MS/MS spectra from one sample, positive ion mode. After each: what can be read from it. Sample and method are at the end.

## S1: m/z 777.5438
moz 146.981 | relInt 0.64 / moz 184.072 | relInt 0.26 / moz 478.328 | relInt 0.17 / moz 502.329 | relInt 0.17 / moz 575.504 | relInt 0.28 | assignment C37H67O4+ / moz 576.505 | relInt 0.08
moz 597.483 | relInt 0.73 / moz 598.492 | relInt 0.20 / moz 721.479 | relInt 1.00 | assignment C41H70O8P+ (C4H8 lost) / moz 722.483 | relInt 0.28
Best ion formula, uncertain: C45H78O8P+. Another ion of the same compound would help confirm this. Elutes at 747 s.

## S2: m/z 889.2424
moz 175.050 | relInt 0.27 | assignment C9H7N2O2+ / moz 198.091 | relInt 0.12 | assignment C13H12NO+ / moz 241.097 | relInt 0.17 | assignment C14H13N2O2+ / moz 269.091 | relInt 1.00 | assignment C15H13N2O3+ / moz 270.095 | relInt 0.16
[2M+H]+ of C21H20N2O9; a weak lead is O=C1NC(=O)C(c2ccccc2)(c2ccc(OC3OC(C(=O)O)C(O)C(O)C3O)cc2)N1 or something close to it. Another ion of the same compound would help confirm this. Elutes at 160 s.

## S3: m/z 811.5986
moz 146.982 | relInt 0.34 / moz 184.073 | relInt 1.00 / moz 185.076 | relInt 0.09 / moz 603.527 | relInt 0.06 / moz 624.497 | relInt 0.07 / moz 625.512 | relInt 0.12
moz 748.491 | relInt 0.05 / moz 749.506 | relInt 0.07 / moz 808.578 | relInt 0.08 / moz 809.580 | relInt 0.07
Tentatively the lipid PC 38:4 (C46H84NO8P, [M+H]+). What was isolated is the M+1 isotope of that ion. Elutes at 726 s.

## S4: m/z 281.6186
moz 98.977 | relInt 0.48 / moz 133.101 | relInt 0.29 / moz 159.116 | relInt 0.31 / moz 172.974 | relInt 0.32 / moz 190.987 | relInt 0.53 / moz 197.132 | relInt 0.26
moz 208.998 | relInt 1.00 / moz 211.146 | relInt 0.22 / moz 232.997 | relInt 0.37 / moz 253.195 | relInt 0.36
Unassigned. Elutes at 214 s.

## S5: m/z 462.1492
moz 104.049 | relInt 0.15 | assignment C7H6N+ / moz 175.051 | relInt 0.50 | assignment C9H7N2O2+ / moz 198.091 | relInt 1.00 | assignment C13H12NO+ / moz 199.095 | relInt 0.12 / moz 214.086 | relInt 0.54 | assignment C13H12NO2+ / moz 215.088 | relInt 0.07
moz 241.097 | relInt 0.33 | assignment C14H13N2O2+ / moz 257.090 | relInt 0.11 | assignment C14H13N2O3+ / moz 269.090 | relInt 0.26 | assignment C15H13N2O3+ (C6H11NO6 lost) / moz 285.088 | relInt 0.10
Likely O=C1NC(=O)C(c2ccccc2)(c2ccc(OC3OC(C(=O)O)C(O)C(O)C3O)cc2)N1 or a close isomer (C21H20N2O9, [M+NH4]+). Likely class: Organooxygen compounds. Elutes at 157 s.
Chance of each structure for C21H20N2O9 [M+NH4]+: O=C1NC(=O)C(c2ccccc2)(c2ccc(OC3OC(C(=O)O)C(O)C(O)C3O)cc2)N1 0.71; something else 0.29

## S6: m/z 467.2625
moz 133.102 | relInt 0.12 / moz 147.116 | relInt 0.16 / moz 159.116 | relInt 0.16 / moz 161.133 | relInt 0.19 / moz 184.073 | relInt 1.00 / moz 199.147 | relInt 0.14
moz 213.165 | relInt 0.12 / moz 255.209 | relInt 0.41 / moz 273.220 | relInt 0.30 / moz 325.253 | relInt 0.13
Fragments with one fitting formula: 133.102 C10H13+. Elutes at 221 s.

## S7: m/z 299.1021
moz 104.049 | relInt 0.16 | assignment C7H6N+ (C9H9NO4 lost) / moz 150.056 | relInt 0.04 | assignment C8H8NO2+ (C8H7NO2 lost) / moz 178.051 | relInt 0.12 | assignment C9H8NO3+ (C7H7NO lost) / moz 196.077 | relInt 0.10 | assignment C13H10NO+ (C3H5NO3 lost) / moz 198.093 | relInt 0.07 / moz 213.077 | relInt 0.19
moz 224.075 | relInt 0.04 / moz 228.101 | relInt 1.00 | assignment C14H14NO2+ (C2HNO2 lost) / moz 229.106 | relInt 0.11 / moz 255.113 | relInt 0.06 | assignment C15H15N2O2+ (CO2 lost)
Likely formula C16H14N2O4 ([M+H]+, ion C16H15N2O4+). Likely class: Azolidines. Elutes at 168 s.
Chance of each structure for C16H14N2O4 [M+H]+: COc1cc(C2(c3ccccc3)NC(=O)NC2=O)ccc1O 0.13; COc1ccc(C2(c3ccccc3)NC(=O)NC2=O)cc1O 0.13; something else 0.74

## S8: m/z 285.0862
moz 104.051 | relInt 0.26 | assignment C7H6N+ (C8H7NO4 lost) / moz 136.041 | relInt 0.05 / moz 164.022 | relInt 0.05 / moz 198.093 | relInt 0.12 | assignment C13H12NO+ (C2HNO3 lost) / moz 199.098 | relInt 0.04 / moz 214.086 | relInt 1.00 | assignment C13H12NO2+ (C2HNO2 lost)
moz 215.087 | relInt 0.10 / moz 236.066 | relInt 0.05 / moz 251.145 | relInt 0.05 / moz 283.193 | relInt 0.05
Likely formula C15H12N2O4 ([M+H]+, ion C15H13N2O4+). Likely class: Azolidines. Elutes at 191 s.
Chance of each structure for C15H12N2O4 [M+H]+: Phenytoin catechol, O=C1NC(=O)C(c2ccccc2)(c2ccc(O)c(O)c2)N1 0.39; 5,5-Bis(4-hydroxyphenyl)hydantoin, O=C1NC(=O)C(c2ccc(O)cc2)(c2ccc(O)cc2)N1 0.14; O=C1NC(=O)C(c2ccccc2)(c2cc(O)cc(O)c2)N1 (in silico) 0.03; something else 0.44

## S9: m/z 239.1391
moz 98.025 | relInt 0.09 | assignment C4H4NO2+ (C8H15NO lost) / moz 98.059 | relInt 0.23 | assignment C5H8NO+ (C7H11NO2 lost) / moz 109.028 | relInt 0.79 | assignment C6H5O2+ (C6H14N2O lost) / moz 126.054 | relInt 0.23 | assignment C6H8NO2+ (C6H11NO lost) / moz 127.038 | relInt 0.09 | assignment C6H7O3+ (C6H12N2 lost) / moz 139.122 | relInt 0.06 | assignment C8H15N2+ (C4H4O3 lost)
moz 141.030 | relInt 0.53 | assignment C5H5N2O3+ (C7H14 lost) / moz 169.061 | relInt 1.00 | assignment C7H9N2O3+ (C5H10 lost) / moz 170.071 | relInt 0.06 / moz 183.150 | relInt 0.18 | assignment C10H19N2O+ (C2O2 lost)
Tentatively Secobarbital, C=CCC1(C(C)CCC)C(O)=NC(=O)N=C1O (C12H18N2O3, [M+H]+). Elutes at 257 s.
Chance of each structure for C12H18N2O3 [M+H]+: Secobarbital, C=CCC1(C(C)CCC)C(O)=NC(=O)N=C1O 0.64; 5-pentan-3-yl-5-prop-2-enyl-1,3-diazinane-2,4,6-trione, C=CCC1(C(CC)CC)C(=O)N=C(O)NC1=O 0.07; Nealbarbital, C=CCC1(CC(C)(C)C)C(=O)NC(=O)NC1=O 0.04; something else 0.25

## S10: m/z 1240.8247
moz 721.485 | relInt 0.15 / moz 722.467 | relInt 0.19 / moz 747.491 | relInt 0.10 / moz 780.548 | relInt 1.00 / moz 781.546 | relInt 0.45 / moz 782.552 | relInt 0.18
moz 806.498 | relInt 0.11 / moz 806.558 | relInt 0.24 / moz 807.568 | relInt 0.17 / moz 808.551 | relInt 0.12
[M+Na]+ of C62H111N11O13; a weak lead is Cyclosporin C, CC=CCC(C)C(O)C1C(=O)NC(C(C)O)C(=O)N(C)CC(=O)N(C)C(CC(C)C)C(=O)NC(C(C)C)C(=O)N(C)C(CC(C)C)C(=O)NC(C)C(=O)NC(C)C(=O)N(C)C(CC(C)C)C(=O)N(C)C(CC(C)C)C(=O)N(C)C(C(C)C)C(=O)N1C or something close to it. Likely class: Peptidomimetics. Elutes at 703 s.
Chance of each structure for C62H111N11O13 [M+Na]+: Cyclosporin C, CC=CCC(C)C(O)C1C(=O)NC(C(C)O)C(=O)N(C)CC(=O)N(C)C(CC(C)C)C(=O)NC(C(C)C)C(=O)N(C)C(CC(C)C)C(=O)NC(C)C(=O)NC(C)C(=O)N(C)C(CC(C)C)C(=O)N(C)C(CC(C)C)C(=O)N(C)C(C(C)C)C(=O)N1C 0.58; something else 0.42

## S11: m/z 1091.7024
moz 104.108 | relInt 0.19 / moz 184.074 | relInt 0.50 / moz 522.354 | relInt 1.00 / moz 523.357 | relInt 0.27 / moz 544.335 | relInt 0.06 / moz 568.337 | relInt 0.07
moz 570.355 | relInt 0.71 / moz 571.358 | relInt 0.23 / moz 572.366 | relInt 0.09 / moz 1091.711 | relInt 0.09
Ion formula C56H105N2O14P2+; adduct and structure open. Another ion of the same compound would help confirm this. Much of the strong signal is not assigned to this ion. Elutes at 364 s.

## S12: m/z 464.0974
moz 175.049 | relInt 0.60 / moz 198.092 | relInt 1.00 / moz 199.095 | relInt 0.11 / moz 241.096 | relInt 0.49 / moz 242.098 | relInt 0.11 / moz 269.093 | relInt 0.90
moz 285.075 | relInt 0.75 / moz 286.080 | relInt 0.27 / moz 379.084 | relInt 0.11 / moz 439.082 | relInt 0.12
Candidate ion formulas, none certain: C21H22NO9S+ 0.15. Elutes at 176 s.

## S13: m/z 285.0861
moz 104.051 | relInt 0.35 | assignment C7H6N+ (C8H7NO4 lost) / moz 153.066 | relInt 0.20 | assignment C7H9N2O2+ (C8H4O2 lost) / moz 164.033 | relInt 0.08 | assignment C8H6NO3+ (C7H7NO lost) / moz 175.049 | relInt 0.08 | assignment C9H7N2O2+ (C6H6O2 lost) / moz 198.092 | relInt 0.67 | assignment C13H12NO+ (C2HNO3 lost) / moz 199.082 | relInt 0.07
moz 214.085 | relInt 1.00 | assignment C13H12NO2+ (C2HNO2 lost) / moz 215.094 | relInt 0.15 / moz 227.102 | relInt 0.14 / moz 283.165 | relInt 0.20
Likely formula C15H12N2O4 ([M+H]+, ion C15H13N2O4+). Elutes at 161 s.
Chance of each structure for C15H12N2O4 [M+H]+: Phenytoin catechol, O=C1NC(=O)C(c2ccccc2)(c2ccc(O)c(O)c2)N1 0.37; 5,5-Bis(4-hydroxyphenyl)hydantoin, O=C1NC(=O)C(c2ccc(O)cc2)(c2ccc(O)cc2)N1 0.16; O=C1NC(=O)C(c2ccc(O)cc2)(c2ccccc2O)N1 0.03; O=C1NC(=O)C(c2ccccc2)(c2cc(O)cc(O)c2)N1 (in silico) 0.03; something else 0.41

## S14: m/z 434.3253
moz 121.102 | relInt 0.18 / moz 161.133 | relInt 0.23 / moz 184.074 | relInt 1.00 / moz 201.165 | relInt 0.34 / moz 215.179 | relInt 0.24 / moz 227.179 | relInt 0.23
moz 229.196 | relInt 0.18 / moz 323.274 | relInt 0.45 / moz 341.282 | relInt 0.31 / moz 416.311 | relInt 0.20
Fragments with one fitting formula: 121.102 C9H13+. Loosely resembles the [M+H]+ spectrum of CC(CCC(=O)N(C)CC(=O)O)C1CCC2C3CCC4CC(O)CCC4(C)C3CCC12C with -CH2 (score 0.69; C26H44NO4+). Elutes at 400 s.

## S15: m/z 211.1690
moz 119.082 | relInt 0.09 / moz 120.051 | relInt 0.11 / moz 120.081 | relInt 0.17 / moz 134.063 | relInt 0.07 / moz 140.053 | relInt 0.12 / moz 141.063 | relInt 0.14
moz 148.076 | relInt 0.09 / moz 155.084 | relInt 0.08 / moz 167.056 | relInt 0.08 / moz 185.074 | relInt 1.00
No confident match or formula. Elutes at 154 s.

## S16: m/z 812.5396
moz 184.073 | relInt 1.00 / moz 185.076 | relInt 0.06 / moz 629.473 | relInt 0.24 / moz 630.477 | relInt 0.09 / moz 753.467 | relInt 0.17 | assignment C39H71NaO10P+ (C3H9N lost) / moz 754.473 | relInt 0.07
moz 812.540 | relInt 0.09 | assignment C42H80NNaO10P+ precursor
Best ion formula, uncertain: C42H80NNaO10P+. Likely class: Glycerophospholipids. Elutes at 449 s.

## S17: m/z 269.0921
moz 104.050 | relInt 0.14 | assignment C7H6N+ (C8H7NO3 lost) / moz 120.045 | relInt 0.12 | assignment C7H6NO+ (C8H7NO2 lost) / moz 148.041 | relInt 0.07 / moz 198.090 | relInt 1.00 | assignment C13H12NO+ (C2HNO2 lost) / moz 199.096 | relInt 0.20
Likely 5-(4-Hydroxyphenyl)-5-phenylhydantoin, O=C1NC(=O)C(c2ccccc2)(c2ccc(O)cc2)N1 or a close isomer (C15H12N2O3, [M+H]+). Likely class: Azolidines. Elutes at 148 s.
Chance of each structure for C15H12N2O3 [M+H]+: 5-(4-Hydroxyphenyl)-5-phenylhydantoin, O=C1NC(=O)C(c2ccccc2)(c2ccc(O)cc2)N1 0.38; 3'-HPPH, O=C1NC(=O)C(c2ccccc2)(c2cccc(O)c2)N1 0.18; something else 0.44

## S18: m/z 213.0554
moz 115.055 | relInt 0.23 | assignment C9H7+ (C4H2O3 lost) / moz 128.065 | relInt 0.06 / moz 139.055 | relInt 0.10 | assignment C11H7+ (C2H2O3 lost) / moz 141.070 | relInt 1.00 | assignment C11H9+ (C2O3 lost) / moz 142.074 | relInt 0.12 / moz 157.065 | relInt 0.12 | assignment C11H9O+ (C2O2 lost)
moz 168.058 | relInt 0.19 / moz 169.065 | relInt 0.26 | assignment C12H9O+ (CO2 lost) / moz 170.069 | relInt 0.06 / moz 213.055 | relInt 0.52 | assignment C13H9O3+ precursor
Likely urolithin B, O=c1oc2cc(O)ccc2c2ccccc12 (C13H8O3, [M+H]+). Elutes at 263 s.
Chance of each structure for C13H8O3 [M+H]+: urolithin B, O=c1oc2cc(O)ccc2c2ccccc12 0.84; 4-hydroxybenzo[c]chromen-6-one, O=c1oc2c(O)cccc2c2ccccc12 0.04; something else 0.12

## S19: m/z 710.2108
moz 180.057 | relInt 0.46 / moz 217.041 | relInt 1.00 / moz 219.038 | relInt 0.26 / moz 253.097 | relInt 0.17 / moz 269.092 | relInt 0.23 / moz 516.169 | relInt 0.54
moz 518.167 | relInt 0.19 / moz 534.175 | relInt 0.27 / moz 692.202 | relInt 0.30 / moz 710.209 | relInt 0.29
Neutral losses: H2O to 692.202, C6H8O6 to 534.175. Candidate ion formulas, none certain: C39H37NO10P+ 0.08. Elutes at 221 s.

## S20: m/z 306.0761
moz 126.091 | relInt 0.22 / moz 198.092 | relInt 1.00 | assignment C13H12NO+ (C3HNaO3 lost) / moz 208.076 | relInt 0.26 | assignment C14H10NO+ (C2H3NaO3 lost) / moz 213.058 | relInt 0.25 / moz 226.085 | relInt 0.27 / moz 229.057 | relInt 0.22
moz 245.059 | relInt 0.19 | assignment C15H10NaO2+ (CH3NO2 lost) / moz 258.118 | relInt 0.33 / moz 291.161 | relInt 0.18 / moz 300.051 | relInt 0.58
Best ion formula, uncertain: C16H13NNaO4+. Another ion of the same compound would help confirm this. Elutes at 209 s.

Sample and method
Source given for the study: animalia
Instrument: maXis
Preparation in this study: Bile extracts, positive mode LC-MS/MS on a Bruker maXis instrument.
Material: bile
Method: positive mode LC-MS/MS, maXis
Data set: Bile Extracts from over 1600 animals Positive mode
Tags: Bile Acids, Animals, Bile Salts
